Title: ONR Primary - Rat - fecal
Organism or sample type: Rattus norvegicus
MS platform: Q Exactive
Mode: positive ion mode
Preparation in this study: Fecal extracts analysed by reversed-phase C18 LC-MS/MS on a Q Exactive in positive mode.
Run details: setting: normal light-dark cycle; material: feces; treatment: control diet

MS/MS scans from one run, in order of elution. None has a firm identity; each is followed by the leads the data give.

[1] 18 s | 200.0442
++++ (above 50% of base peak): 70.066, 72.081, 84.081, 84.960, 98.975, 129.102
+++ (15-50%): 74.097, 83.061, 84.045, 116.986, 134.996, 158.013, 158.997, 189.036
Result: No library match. No confident formula. By mass alone: 84.045 C4H6NO+.

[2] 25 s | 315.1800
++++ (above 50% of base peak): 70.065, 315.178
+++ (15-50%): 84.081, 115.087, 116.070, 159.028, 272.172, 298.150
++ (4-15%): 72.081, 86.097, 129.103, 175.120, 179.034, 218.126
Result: Tentative composition C12H23N6O4+.
Annotated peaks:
  315.178: precursor
  298.150: C12H20N5O4+ loss of NH3
  272.172: C11H22N5O3+ loss of HNCO
  175.120: C6H15N4O2+
  159.028: C4H5N3O4+•
  129.103: C6H13N2O+
  116.070: C5H10NO2+
  115.087: C5H11N2O+
  86.097: C5H12N+
  84.081: C5H10N+
  72.081: C4H10N+
  70.065: C4H8N+

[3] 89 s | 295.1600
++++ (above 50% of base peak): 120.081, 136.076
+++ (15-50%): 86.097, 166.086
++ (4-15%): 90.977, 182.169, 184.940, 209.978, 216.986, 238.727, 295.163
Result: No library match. No confident formula. By mass alone: 136.076 C8H10NO+, 120.081 C8H10N+, 86.097 C5H12N+.

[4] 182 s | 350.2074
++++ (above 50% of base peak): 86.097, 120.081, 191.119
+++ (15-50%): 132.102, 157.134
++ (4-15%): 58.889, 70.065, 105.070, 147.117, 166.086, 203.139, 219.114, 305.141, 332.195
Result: Tentatively Ala-Phe-Ile, CCC(C)C(NC(=O)C(Cc1ccccc1)NC(=O)C(C)N)C(=O)O or a related isomer (C18H27N3O4, [M+H]+).
Possible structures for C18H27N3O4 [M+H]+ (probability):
  Ala-Phe-Leu, CC(C)CC(NC(=O)C(Cc1ccccc1)NC(=O)C(C)N)C(=O)O (0.16)
  Ala-Phe-Ile, CCC(C)C(NC(=O)C(Cc1ccccc1)NC(=O)C(C)N)C(=O)O (0.12)
  something else (0.72)
Annotated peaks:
  219.114: C12H15N2O2+
  203.139: C9H19N2O3+
  191.119: C11H15N2O+
  166.086: C9H12NO2+
  157.134: C8H17N2O+
  147.117: C11H15+
  132.102: C6H14NO2+
  120.081: C8H10N+
  105.070: C8H9+
  86.097: C5H12N+
  70.065: C4H8N+

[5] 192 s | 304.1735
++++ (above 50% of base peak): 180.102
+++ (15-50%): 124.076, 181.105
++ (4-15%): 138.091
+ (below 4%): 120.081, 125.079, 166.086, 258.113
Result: Tentative composition C17H23N2O3+. The selected precursor is its M+1 isotope peak.

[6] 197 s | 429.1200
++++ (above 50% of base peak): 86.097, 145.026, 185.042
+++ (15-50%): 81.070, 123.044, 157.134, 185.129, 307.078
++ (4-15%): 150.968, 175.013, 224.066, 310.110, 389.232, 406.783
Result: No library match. No confident formula. By mass alone: 157.134 C8H17N2O+, 123.044 C7H7O2+, 86.097 C5H12N+, 81.070 C6H9+.

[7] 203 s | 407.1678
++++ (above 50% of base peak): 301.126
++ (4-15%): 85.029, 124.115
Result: Tentative composition C19H28NaO8+.
Annotated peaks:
  301.126: C12H22NaO7+
  85.029: C4H5O2+

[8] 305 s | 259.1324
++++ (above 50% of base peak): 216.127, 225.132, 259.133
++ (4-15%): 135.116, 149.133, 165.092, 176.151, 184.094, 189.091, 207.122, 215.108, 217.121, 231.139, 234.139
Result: Tentative composition C16H19O3+. A better scan would help confirm this. Much of the strong signal is not assigned to this ion.

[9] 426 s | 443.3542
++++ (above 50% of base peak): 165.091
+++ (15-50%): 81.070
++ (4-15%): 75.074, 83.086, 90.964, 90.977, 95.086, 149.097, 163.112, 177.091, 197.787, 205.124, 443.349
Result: Likely formula C29H46O3 ([M+H]+, ion C29H47O3+).
Possible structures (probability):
  13'-carboxy-alpha-tocopherol, Cc1c(C)c2c(c(C)c1O)CCC(C)(CCCC(C)CCCC(C)CCCC(C)C(=O)O)O2 as [M+H-H2O]+ (0.09)
  CC(C)=CCCC(C)=CCCC(C)=CCCC(C)(O)CCc1c(C)c(C)c(O)c(O)c1C as [M+H]+ (0.06)
  CC(C)=CCCC(C)=CCCC(C)=CCCC(C)(O)CCc1c(C)c(O)c(C)c(C)c1O as [M+H]+ (0.06)
  CC(C)=CCCC(C)=CCCC(C)=CCCC(C)(O)CCc1c(C)c(C)c(C)c(O)c1O as [M+H]+ (0.05)
  something else (0.74)
Annotated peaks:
  443.349: precursor
  177.091: C11H13O2+
  165.091: C10H13O2+
  163.112: C11H15O+
  149.097: C10H13O+
  95.086: C7H11+
  83.086: C6H11+
  81.070: C6H9+

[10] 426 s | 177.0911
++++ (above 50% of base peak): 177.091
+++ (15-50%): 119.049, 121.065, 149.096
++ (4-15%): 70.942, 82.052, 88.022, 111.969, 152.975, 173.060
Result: Ion formula C11H13O2+; adduct and structure open. A better scan would help confirm this.
Possible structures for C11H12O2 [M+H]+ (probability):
  3-(4-methoxyphenyl)-2-methylprop-2-enal, COc1ccc(C=C(C)C=O)cc1 (0.10)
  something else (0.90)
Annotated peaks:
  177.091: precursor
  149.096: C10H13O+ loss of CO
  121.065: C8H9O+ loss of C3H4O
  119.049: C8H7O+ loss of C3H6O
